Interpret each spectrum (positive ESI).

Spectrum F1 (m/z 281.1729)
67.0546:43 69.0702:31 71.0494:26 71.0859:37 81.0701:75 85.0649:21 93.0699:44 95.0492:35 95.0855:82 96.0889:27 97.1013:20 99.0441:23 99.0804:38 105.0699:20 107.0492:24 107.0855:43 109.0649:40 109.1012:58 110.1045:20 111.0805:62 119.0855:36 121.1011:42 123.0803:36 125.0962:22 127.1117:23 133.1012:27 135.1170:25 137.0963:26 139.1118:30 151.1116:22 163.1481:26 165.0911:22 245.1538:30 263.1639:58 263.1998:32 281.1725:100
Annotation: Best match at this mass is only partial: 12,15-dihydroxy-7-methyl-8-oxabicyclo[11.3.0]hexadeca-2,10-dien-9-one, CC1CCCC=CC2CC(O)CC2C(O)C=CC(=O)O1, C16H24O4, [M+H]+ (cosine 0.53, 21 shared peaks). Formula candidates: C16H25O4+, score 0.83. If right, neutral C16H24O4, [M+H]+. If C16H25O4+: peaks explained: 263.1639 C16H23O3+, 245.1538 C16H21O2+, 165.0911 C10H13O2+, 163.1481 C12H19+, 151.1116 C10H15O+, 139.1118 C9H15O+, 137.0963 C9H13O+, 135.1170 C10H15+, 133.1012 C10H13+, 127.1117 C8H15O+, 125.0962 C8H13O+, 123.0803 C8H11O+, 121.1011 C9H13+, 119.0855 C9H11+, 111.0805 C7H11O+, 109.1012 C8H13+, 109.0649 C7H9O+, 107.0855 C8H11+, 107.0492 C7H7O+, 105.0699 C8H9+, 99.0804 C6H11O+, 99.0441 C5H7O2+, 97.1013 C7H13+, 95.0855 C7H11+, 95.0492 C6H7O+, 93.0699 C7H9+, 85.0649 C5H9O+, 81.0701 C6H9+, 71.0859 C5H11+, 71.0494 C4H7O+, 69.0702 C5H9+, 67.0546 C5H7+. It comes off at 197 s.

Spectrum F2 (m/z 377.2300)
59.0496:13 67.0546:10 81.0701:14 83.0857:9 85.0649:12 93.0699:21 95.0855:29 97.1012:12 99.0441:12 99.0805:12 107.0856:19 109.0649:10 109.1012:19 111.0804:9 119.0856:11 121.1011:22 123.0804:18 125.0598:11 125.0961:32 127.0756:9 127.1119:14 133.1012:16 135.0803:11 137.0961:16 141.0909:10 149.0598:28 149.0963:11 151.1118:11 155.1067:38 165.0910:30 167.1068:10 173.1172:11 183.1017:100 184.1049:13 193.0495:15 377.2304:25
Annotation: Ion formula probably C20H34NaO5+. A better scan would help confirm this. It comes off at 198 s.
Annotated peaks: 59.0496 = C3H7O+; 67.0546 = C5H7+; 81.0701 = C6H9+; 83.0857 = C6H11+; 85.0649 = C5H9O+; 93.0699 = C7H9+; 95.0855 = C7H11+; 97.1012 = C7H13+; 99.0441 = C5H7O2+; 99.0805 = C6H11O+; 107.0856 = C8H11+; 109.0649 = C7H9O+; 109.1012 = C8H13+; 111.0804 = C7H11O+; 119.0856 = C9H11+; 121.1011 = C9H13+; 123.0804 = C8H11O+; 125.0598 = C7H9O2+; 125.0961 = C8H13O+; 127.0756 = C7H11O2+; 127.1119 = C8H15O+; 133.1012 = C10H13+; 135.0803 = C9H11O+; 137.0961 = C9H13O+; 141.0909 = C8H13O2+; 149.0598 = C9H9O2+; 149.0963 = C10H13O+; 151.1118 = C10H15O+; 155.1067 = C9H15O2+; 165.0910 = C10H13O2+; 167.1068 = C10H15O2+; 173.1172 = C9H17O3+; 183.1017 = C10H15O3+; 377.2304 = C20H34NaO5+ (precursor)

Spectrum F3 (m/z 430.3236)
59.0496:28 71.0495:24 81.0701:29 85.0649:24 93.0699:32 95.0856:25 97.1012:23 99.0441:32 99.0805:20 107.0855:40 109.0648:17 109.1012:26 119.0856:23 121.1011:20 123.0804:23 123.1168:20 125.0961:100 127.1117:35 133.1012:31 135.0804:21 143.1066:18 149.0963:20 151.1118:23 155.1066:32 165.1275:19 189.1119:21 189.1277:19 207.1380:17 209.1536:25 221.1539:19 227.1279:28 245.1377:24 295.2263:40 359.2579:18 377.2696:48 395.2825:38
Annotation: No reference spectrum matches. No formula scored well. Fragments with one fitting formula: 133.1012 C10H13+, 123.1168 C9H15+, 121.1011 C9H13+, 119.0856 C9H11+, 109.1012 C8H13+, 107.0855 C8H11+, 97.1012 C7H13+, 95.0856 C7H11+, 93.0699 C7H9+, 81.0701 C6H9+, 71.0495 C4H7O+, 59.0496 C3H7O+. It comes off at 198 s.

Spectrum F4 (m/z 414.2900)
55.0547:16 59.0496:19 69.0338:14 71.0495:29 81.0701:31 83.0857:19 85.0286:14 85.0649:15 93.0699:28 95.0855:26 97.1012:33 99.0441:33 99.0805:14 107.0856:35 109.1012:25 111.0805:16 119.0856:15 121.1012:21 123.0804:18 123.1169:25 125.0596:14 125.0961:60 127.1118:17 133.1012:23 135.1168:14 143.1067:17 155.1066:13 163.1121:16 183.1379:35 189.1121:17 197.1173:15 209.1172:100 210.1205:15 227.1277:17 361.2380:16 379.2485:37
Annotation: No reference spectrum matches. No formula scored well. Fragments with one fitting formula: 135.1168 C10H15+, 133.1012 C10H13+, 123.1169 C9H15+, 121.1012 C9H13+, 119.0856 C9H11+, 109.1012 C8H13+, 107.0856 C8H11+, 97.1012 C7H13+, 95.0855 C7H11+, 93.0699 C7H9+, 85.0286 C4H5O2+, 83.0857 C6H11+, 81.0701 C6H9+, 71.0495 C4H7O+, 59.0496 C3H7O+, 55.0547 C4H7+. It comes off at 199 s.

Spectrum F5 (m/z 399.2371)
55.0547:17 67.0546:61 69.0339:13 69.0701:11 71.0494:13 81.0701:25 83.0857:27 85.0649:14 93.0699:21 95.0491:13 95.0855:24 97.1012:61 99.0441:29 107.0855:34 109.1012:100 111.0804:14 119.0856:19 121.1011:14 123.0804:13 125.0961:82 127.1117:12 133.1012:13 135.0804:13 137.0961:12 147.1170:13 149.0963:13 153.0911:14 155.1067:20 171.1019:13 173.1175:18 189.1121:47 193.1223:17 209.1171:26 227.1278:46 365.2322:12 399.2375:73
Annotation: Ion formula probably C21H35O7+. A better scan would help confirm this. It comes off at 199 s.
Annotated peaks: 55.0547 = C4H7+; 67.0546 = C5H7+; 69.0339 = C4H5O+; 69.0701 = C5H9+; 71.0494 = C4H7O+; 81.0701 = C6H9+; 83.0857 = C6H11+; 85.0649 = C5H9O+; 93.0699 = C7H9+; 95.0491 = C6H7O+; 95.0855 = C7H11+; 97.1012 = C7H13+; 99.0441 = C5H7O2+; 107.0855 = C8H11+; 109.1012 = C8H13+; 111.0804 = C7H11O+; 119.0856 = C9H11+; 121.1011 = C9H13+; 123.0804 = C8H11O+; 125.0961 = C8H13O+; 127.1117 = C8H15O+; 133.1012 = C10H13+; 135.0804 = C9H11O+; 137.0961 = C9H13O+; 147.1170 = C11H15+; 149.0963 = C10H13O+; 153.0911 = C9H13O2+; 155.1067 = C9H15O2+; 171.1019 = C9H15O3+; 173.1175 = C9H17O3+; 189.1121 = C9H17O4+; 193.1223 = C12H17O2+; 209.1171 = C12H17O3+; 227.1278 = C12H19O4+; 399.2375 = C21H35O7+ (precursor)

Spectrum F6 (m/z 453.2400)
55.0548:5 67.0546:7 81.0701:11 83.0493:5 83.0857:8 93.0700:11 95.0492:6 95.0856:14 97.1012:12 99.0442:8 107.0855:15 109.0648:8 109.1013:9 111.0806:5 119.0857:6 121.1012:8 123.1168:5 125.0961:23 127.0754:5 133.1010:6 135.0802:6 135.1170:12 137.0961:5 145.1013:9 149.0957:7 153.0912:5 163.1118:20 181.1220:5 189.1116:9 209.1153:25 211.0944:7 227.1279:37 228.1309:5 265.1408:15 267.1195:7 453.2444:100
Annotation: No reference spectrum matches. No formula scored well. Fragments with one fitting formula: 145.1013 C11H13+, 135.1170 C10H15+, 133.1010 C10H13+, 123.1168 C9H15+, 121.1012 C9H13+, 119.0857 C9H11+, 109.1013 C8H13+, 107.0855 C8H11+, 97.1012 C7H13+, 95.0856 C7H11+, 93.0700 C7H9+, 83.0857 C6H11+, 81.0701 C6H9+, 67.0546 C5H7+, 55.0548 C4H7+. It comes off at 199 s.

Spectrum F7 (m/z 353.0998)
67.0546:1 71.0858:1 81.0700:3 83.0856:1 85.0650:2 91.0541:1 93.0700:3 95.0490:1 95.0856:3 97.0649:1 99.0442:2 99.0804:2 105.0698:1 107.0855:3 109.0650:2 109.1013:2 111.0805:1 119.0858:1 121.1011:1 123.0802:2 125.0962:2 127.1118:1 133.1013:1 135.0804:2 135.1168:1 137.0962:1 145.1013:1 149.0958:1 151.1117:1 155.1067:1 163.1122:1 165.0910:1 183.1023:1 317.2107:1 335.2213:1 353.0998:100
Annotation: Ion formula probably C18H18NaO6+. It comes off at 199 s.
Annotated peaks: 67.0546 = C5H7+; 71.0858 = C5H11+; 81.0700 = C6H9+; 83.0856 = C6H11+; 85.0650 = C5H9O+; 91.0541 = C7H7+; 93.0700 = C7H9+; 95.0490 = C6H7O+; 95.0856 = C7H11+; 97.0649 = C6H9O+; 99.0442 = C5H7O2+; 99.0804 = C6H11O+; 105.0698 = C8H9+; 107.0855 = C8H11+; 109.0650 = C7H9O+; 109.1013 = C8H13+; 111.0805 = C7H11O+; 119.0858 = C9H11+; 121.1011 = C9H13+; 123.0802 = C8H11O+; 125.0962 = C8H13O+; 133.1013 = C10H13+; 135.0804 = C9H11O+; 135.1168 = C10H15+; 137.0962 = C9H13O+; 145.1013 = C11H13+; 149.0958 = C10H13O+; 151.1117 = C10H15O+; 163.1122 = C11H15O+; 165.0910 = C10H13O2+; 183.1023 = C10H15O3+; 353.0998 = C18H18NaO6+ (precursor)

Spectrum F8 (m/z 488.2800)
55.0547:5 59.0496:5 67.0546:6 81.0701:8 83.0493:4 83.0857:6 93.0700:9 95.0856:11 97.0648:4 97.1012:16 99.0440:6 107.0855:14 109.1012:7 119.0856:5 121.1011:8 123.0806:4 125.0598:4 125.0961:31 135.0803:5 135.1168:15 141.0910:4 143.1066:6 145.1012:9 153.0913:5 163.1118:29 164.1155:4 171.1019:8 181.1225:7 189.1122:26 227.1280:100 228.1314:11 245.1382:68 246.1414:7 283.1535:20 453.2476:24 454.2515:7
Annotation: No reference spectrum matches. No formula scored well. Fragments with one fitting formula: 145.1012 C11H13+, 135.1168 C10H15+, 121.1011 C9H13+, 119.0856 C9H11+, 109.1012 C8H13+, 107.0855 C8H11+, 97.1012 C7H13+, 95.0856 C7H11+, 93.0700 C7H9+, 83.0857 C6H11+, 81.0701 C6H9+, 67.0546 C5H7+, 55.0547 C4H7+. It comes off at 200 s.

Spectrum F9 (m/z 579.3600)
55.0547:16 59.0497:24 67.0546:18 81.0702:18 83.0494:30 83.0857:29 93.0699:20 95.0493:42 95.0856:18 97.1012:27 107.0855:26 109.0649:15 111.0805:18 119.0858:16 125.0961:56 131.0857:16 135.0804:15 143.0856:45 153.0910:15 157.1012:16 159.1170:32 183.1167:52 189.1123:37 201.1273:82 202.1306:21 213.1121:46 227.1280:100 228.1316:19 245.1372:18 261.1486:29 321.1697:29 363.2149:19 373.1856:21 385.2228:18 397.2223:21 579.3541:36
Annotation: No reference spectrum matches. No formula scored well. Fragments with one fitting formula: 159.1170 C12H15+, 157.1012 C12H13+, 143.0856 C11H11+, 131.0857 C10H11+, 119.0858 C9H11+, 107.0855 C8H11+, 97.1012 C7H13+, 95.0856 C7H11+, 93.0699 C7H9+, 83.0857 C6H11+, 81.0702 C6H9+, 67.0546 C5H7+, 59.0497 C3H7O+, 55.0547 C4H7+. It comes off at 200 s.

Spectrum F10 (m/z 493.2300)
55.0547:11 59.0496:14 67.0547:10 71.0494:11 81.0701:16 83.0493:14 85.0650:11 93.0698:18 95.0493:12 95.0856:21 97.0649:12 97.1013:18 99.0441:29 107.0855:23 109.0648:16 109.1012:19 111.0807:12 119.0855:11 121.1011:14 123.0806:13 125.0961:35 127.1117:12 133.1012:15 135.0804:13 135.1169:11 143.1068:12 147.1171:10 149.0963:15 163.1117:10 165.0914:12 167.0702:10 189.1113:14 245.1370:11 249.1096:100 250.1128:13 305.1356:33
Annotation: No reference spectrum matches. Formula candidates: C21H38N2O9P+, score 0.09. Fragments with one fitting formula: 147.1171 C11H15+, 135.1169 C10H15+, 133.1012 C10H13+, 121.1011 C9H13+, 119.0855 C9H11+, 109.1012 C8H13+, 107.0855 C8H11+, 97.1013 C7H13+, 95.0856 C7H11+, 93.0698 C7H9+, 81.0701 C6H9+, 71.0494 C4H7O+, 67.0547 C5H7+, 59.0496 C3H7O+, 55.0547 C4H7+. It comes off at 200 s.

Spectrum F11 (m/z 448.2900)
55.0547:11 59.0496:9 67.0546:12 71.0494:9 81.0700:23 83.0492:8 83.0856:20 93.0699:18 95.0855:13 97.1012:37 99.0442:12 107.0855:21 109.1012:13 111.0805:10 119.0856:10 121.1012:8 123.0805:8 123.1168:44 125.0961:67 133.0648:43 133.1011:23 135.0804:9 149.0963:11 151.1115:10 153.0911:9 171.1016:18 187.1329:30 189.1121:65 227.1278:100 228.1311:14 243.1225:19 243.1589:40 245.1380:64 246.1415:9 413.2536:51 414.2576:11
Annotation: Ion formula probably C22H42NO8+. It comes off at 200 s.
Annotated peaks: 55.0547 = C4H7+; 59.0496 = C3H7O+; 67.0546 = C5H7+; 71.0494 = C4H7O+; 81.0700 = C6H9+; 83.0492 = C5H7O+; 83.0856 = C6H11+; 93.0699 = C7H9+; 95.0855 = C7H11+; 97.1012 = C7H13+; 99.0442 = C5H7O2+; 107.0855 = C8H11+; 109.1012 = C8H13+; 111.0805 = C7H11O+; 119.0856 = C9H11+; 121.1012 = C9H13+; 123.0805 = C8H11O+; 123.1168 = C9H15+; 125.0961 = C8H13O+; 133.0648 = C9H9O+; 133.1011 = C10H13+; 135.0804 = C9H11O+; 149.0963 = C10H13O+; 151.1115 = C10H15O+; 153.0911 = C9H13O2+; 171.1016 = C9H15O3+; 187.1329 = C10H19O3+; 189.1121 = C9H17O4+; 227.1278 = C12H19O4+; 243.1225 = C12H19O5+; 243.1589 = C13H23O4+; 245.1380 = C12H21O5+; 413.2536 = C22H37O7+

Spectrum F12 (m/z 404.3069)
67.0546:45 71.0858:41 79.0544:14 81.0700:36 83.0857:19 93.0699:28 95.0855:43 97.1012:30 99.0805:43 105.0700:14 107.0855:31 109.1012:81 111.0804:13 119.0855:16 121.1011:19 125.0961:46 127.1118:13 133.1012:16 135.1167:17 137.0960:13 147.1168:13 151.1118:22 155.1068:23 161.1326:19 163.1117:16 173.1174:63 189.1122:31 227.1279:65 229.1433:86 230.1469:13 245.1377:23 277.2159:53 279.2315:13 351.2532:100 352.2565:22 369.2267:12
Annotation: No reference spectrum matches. No formula scored well. Fragments with one fitting formula: 161.1326 C12H17+, 147.1168 C11H15+, 135.1167 C10H15+, 133.1012 C10H13+, 121.1011 C9H13+, 119.0855 C9H11+, 109.1012 C8H13+, 107.0855 C8H11+, 105.0700 C8H9+, 97.1012 C7H13+, 95.0855 C7H11+, 93.0699 C7H9+, 83.0857 C6H11+, 81.0700 C6H9+, 79.0544 C6H7+, 71.0858 C5H11+, 67.0546 C5H7+. It comes off at 201 s.

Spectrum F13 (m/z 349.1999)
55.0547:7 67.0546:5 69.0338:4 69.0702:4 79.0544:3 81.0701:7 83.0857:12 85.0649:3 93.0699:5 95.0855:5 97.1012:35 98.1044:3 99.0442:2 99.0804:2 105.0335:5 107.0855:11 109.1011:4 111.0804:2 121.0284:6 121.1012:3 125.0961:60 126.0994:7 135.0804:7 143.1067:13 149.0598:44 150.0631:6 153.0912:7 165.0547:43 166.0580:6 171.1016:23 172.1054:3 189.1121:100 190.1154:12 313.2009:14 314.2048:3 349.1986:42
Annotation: Ion formula probably C20H29O5+. A better scan would help confirm this. It comes off at 201 s.
Annotated peaks: 55.0547 = C4H7+; 67.0546 = C5H7+; 81.0701 = C6H9+; 83.0857 = C6H11+; 93.0699 = C7H9+; 95.0855 = C7H11+; 97.1012 = C7H13+; 105.0335 = C7H5O+; 107.0855 = C8H11+; 109.1011 = C8H13+; 121.0284 = C7H5O2+; 125.0961 = C8H13O+; 135.0804 = C9H11O+; 143.1067 = C8H15O2+; 149.0598 = C9H9O2+; 153.0912 = C9H13O2+; 165.0547 = C9H9O3+; 171.1016 = C9H15O3+; 189.1121 = C9H17O4+; 349.1986 = C20H29O5+ (precursor)

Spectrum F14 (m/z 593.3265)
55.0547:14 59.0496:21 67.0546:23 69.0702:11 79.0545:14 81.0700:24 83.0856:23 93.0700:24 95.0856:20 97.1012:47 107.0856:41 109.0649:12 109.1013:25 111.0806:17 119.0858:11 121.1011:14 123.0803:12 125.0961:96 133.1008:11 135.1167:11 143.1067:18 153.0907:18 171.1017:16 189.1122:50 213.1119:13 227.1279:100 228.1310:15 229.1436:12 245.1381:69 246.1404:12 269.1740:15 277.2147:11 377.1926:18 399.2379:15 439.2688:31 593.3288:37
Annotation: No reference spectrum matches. Formula candidates: C30H50NaO10+, score 0.08. Fragments with one fitting formula: 135.1167 C10H15+, 133.1008 C10H13+, 121.1011 C9H13+, 119.0858 C9H11+, 109.1013 C8H13+, 107.0856 C8H11+, 97.1012 C7H13+, 95.0856 C7H11+, 93.0700 C7H9+, 83.0856 C6H11+, 81.0700 C6H9+, 79.0545 C6H7+, 69.0702 C5H9+, 67.0546 C5H7+, 59.0496 C3H7O+, 55.0547 C4H7+. It comes off at 201 s.

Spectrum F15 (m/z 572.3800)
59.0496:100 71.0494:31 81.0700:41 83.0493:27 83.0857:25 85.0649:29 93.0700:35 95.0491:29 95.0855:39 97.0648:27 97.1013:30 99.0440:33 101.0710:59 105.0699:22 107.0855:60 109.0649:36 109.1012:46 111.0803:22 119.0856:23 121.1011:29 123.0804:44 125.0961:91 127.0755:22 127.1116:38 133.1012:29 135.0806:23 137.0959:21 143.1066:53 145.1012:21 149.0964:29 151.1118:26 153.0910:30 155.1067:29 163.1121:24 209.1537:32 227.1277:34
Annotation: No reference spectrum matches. Formula candidates: C30H54NO9+, score 0.48. Fragments with one fitting formula: 163.1121 C11H15O+, 145.1012 C11H13+, 133.1012 C10H13+, 121.1011 C9H13+, 119.0856 C9H11+, 109.1012 C8H13+, 107.0855 C8H11+, 105.0699 C8H9+, 101.0710 C4H9N2O+, 97.1013 C7H13+, 95.0855 C7H11+, 93.0700 C7H9+, 83.0857 C6H11+, 81.0700 C6H9+, 59.0496 C3H7O+. It comes off at 201 s.

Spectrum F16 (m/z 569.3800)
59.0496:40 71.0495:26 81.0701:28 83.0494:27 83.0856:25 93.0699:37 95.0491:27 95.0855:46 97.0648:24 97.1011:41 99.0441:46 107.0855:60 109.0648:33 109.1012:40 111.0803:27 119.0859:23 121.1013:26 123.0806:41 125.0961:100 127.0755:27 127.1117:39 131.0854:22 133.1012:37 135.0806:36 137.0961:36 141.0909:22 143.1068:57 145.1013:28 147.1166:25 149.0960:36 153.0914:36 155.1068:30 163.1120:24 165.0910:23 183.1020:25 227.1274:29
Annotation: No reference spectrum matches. Formula candidates: C28H58O9P+, score 0.15; C30H53N2O8+, score 0.15. Fragments with one fitting formula: 147.1166 C11H15+, 145.1013 C11H13+, 133.1012 C10H13+, 131.0854 C10H11+, 121.1013 C9H13+, 119.0859 C9H11+, 109.1012 C8H13+, 107.0855 C8H11+, 97.1011 C7H13+, 95.0855 C7H11+, 93.0699 C7H9+, 83.0856 C6H11+, 81.0701 C6H9+, 71.0495 C4H7O+, 59.0496 C3H7O+. It comes off at 202 s.

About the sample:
Sample origin: Homo sapiens
Mass spectrometer: Q Exactive
Material: arm skin swab
Extract: ethanol-water (9:1)
Method: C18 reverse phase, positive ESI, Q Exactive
Time: day 5
